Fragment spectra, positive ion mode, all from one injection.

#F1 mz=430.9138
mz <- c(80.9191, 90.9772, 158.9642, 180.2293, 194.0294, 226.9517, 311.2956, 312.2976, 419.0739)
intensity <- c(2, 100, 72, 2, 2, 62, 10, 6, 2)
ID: Likely salt cluster ion: C6H6O12Na7+. RT = 724 s

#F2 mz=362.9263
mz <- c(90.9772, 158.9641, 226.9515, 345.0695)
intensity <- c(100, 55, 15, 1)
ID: Likely salt cluster ion: C5H5O10Na6+. RT = 739 s

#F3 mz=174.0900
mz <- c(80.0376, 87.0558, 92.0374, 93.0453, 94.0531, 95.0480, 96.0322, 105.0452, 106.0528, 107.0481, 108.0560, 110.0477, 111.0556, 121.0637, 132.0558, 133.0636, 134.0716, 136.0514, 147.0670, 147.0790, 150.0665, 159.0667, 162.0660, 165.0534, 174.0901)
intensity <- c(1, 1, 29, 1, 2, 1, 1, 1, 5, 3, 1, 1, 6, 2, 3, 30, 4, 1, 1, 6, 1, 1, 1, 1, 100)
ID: Precursor loses HCN to 147.0790. Low-mass fragments fit 134.0716 C7H8N3+, 132.0558 C7H6N3+. RT = 716 s

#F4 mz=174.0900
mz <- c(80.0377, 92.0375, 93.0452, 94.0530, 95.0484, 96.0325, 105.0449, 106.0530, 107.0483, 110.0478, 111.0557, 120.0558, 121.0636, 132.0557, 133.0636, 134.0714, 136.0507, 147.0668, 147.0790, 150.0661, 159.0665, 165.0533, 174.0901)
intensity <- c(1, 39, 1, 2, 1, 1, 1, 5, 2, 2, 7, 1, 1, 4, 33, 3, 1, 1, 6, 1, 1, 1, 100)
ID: Precursor loses HCN to 147.0790. Low-mass fragments fit 134.0714 C7H8N3+, 132.0557 C7H6N3+. RT = 699 s

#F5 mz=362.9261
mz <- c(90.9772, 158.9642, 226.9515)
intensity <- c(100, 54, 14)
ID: Likely salt cluster ion: C5H5O10Na6+. RT = 734 s

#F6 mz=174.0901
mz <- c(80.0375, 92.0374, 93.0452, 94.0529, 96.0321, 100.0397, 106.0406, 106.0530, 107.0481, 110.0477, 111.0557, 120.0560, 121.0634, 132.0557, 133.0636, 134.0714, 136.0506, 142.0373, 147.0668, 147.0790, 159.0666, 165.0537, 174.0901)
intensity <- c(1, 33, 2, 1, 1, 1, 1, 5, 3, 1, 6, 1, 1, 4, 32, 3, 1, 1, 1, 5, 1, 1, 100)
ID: Precursor loses HCN to 147.0790. Low-mass fragments fit 134.0714 C7H8N3+, 132.0557 C7H6N3+. RT = 704 s

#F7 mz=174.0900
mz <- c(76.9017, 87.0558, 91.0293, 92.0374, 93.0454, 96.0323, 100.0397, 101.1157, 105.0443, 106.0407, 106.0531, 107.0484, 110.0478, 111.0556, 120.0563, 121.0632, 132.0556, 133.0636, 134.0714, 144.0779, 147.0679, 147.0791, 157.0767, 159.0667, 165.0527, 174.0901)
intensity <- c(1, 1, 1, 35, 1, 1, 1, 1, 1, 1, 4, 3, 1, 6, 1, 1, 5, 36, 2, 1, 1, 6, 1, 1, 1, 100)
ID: Precursor loses HCN to 147.0791. Low-mass fragments fit 134.0714 C7H8N3+, 132.0556 C7H6N3+. RT = 733 s

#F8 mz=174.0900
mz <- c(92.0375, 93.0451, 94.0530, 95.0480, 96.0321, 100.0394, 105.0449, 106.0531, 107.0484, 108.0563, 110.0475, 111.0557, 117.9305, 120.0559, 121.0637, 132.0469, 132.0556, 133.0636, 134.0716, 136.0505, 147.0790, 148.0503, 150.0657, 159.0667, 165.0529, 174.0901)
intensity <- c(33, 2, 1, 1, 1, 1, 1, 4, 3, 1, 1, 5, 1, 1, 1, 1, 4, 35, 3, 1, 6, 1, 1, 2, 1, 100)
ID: Precursor loses HCN to 147.0790. Low-mass fragments fit 134.0716 C7H8N3+, 132.0556 C7H6N3+. RT = 738 s

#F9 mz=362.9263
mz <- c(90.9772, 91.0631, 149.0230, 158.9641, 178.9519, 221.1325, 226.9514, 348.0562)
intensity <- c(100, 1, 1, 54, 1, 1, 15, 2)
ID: Likely salt cluster ion: C5H5O10Na6+. RT = 725 s

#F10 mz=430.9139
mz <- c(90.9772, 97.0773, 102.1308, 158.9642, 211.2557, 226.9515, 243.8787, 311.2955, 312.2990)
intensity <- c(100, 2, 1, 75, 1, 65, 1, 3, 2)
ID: Likely salt cluster ion: C6H6O12Na7+. RT = 730 s

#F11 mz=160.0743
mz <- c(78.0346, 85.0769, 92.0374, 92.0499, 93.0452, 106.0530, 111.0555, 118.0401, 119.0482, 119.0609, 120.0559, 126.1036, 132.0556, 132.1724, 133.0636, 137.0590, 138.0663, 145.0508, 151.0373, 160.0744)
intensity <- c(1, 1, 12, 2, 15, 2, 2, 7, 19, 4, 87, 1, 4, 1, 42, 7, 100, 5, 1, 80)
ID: Precursor loses HCN to 133.0636. Low-mass fragments fit 120.0559 C6H6N3+, 118.0401 C6H4N3+, 93.0452 C5H5N2+. RT = 701 s

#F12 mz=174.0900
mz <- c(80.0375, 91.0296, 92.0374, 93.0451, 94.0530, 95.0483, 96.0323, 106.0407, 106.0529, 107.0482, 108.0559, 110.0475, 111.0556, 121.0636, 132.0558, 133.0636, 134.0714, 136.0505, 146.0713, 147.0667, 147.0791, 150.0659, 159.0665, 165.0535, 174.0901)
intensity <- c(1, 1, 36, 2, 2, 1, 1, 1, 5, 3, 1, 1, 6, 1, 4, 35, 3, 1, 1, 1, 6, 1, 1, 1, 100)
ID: Precursor loses HCN to 147.0791. Low-mass fragments fit 134.0714 C7H8N3+, 132.0558 C7H6N3+. RT = 710 s

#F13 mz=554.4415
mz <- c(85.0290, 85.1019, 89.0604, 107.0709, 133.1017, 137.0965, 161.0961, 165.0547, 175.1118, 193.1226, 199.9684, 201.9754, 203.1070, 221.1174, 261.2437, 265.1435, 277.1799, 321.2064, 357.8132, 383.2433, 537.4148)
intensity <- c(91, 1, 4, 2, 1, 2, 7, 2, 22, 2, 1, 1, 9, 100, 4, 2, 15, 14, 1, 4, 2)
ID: C32H60NO6+; most likely C32H56O6 as [M+NH4]+. No structure assigned. RT = 720 s.
Assigned peaks: 221.1174 = C13H17O3+ | 203.1070 = C13H15O2+ | 175.1118 = C12H15O+ | 161.0961 = C11H13O+ | 85.0290 = C4H5O2+

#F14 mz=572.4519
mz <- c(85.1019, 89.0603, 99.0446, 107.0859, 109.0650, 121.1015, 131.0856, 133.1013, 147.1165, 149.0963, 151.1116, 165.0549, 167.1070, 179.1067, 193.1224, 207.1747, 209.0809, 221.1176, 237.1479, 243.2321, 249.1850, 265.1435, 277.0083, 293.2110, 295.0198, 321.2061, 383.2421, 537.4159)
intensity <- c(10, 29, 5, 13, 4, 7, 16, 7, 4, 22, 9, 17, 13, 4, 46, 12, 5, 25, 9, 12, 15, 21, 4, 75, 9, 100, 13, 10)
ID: Ion formula probably C32H62NO7+. This ion alone may not settle the call. RT = 712 s.
Assigned peaks: 537.4159 = C32H57O6+ loss of H2O + NH3 | 265.1435 = C15H21O4+ | 249.1850 = C16H25O2+ | 243.2321 = C15H31O2+ | 221.1176 = C13H17O3+ | 209.0809 = C11H13O4+ | 207.1747 = C14H23O+ | 193.1224 = C12H17O2+ | 179.1067 = C11H15O2+ | 167.1070 = C10H15O2+ | 165.0549 = C9H9O3+ | 151.1116 = C10H15O+ | 149.0963 = C10H13O+ | 133.1013 = C10H13+ | 131.0856 = C10H11+ | 121.1015 = C9H13+ | 109.0650 = C7H9O+ | 107.0859 = C8H11+ | 99.0446 = C5H7O2+ | 85.1019 = C6H13+

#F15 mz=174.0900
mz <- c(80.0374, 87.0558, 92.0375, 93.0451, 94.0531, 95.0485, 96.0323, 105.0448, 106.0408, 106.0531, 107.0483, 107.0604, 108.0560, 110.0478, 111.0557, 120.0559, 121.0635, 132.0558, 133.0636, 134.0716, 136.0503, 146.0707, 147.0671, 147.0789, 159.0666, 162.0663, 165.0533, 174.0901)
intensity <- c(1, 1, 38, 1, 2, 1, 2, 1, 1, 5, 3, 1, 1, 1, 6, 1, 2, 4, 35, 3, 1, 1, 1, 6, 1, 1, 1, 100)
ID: Precursor loses HCN to 147.0789. Low-mass fragments fit 134.0716 C7H8N3+, 132.0558 C7H6N3+. RT = 722 s

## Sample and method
Source given for the study: environmental samples
MS platform: Q Exactive
Preparation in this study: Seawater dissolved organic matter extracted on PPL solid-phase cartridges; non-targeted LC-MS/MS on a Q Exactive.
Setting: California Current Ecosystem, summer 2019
Extract: PPL solid-phase extraction
Material: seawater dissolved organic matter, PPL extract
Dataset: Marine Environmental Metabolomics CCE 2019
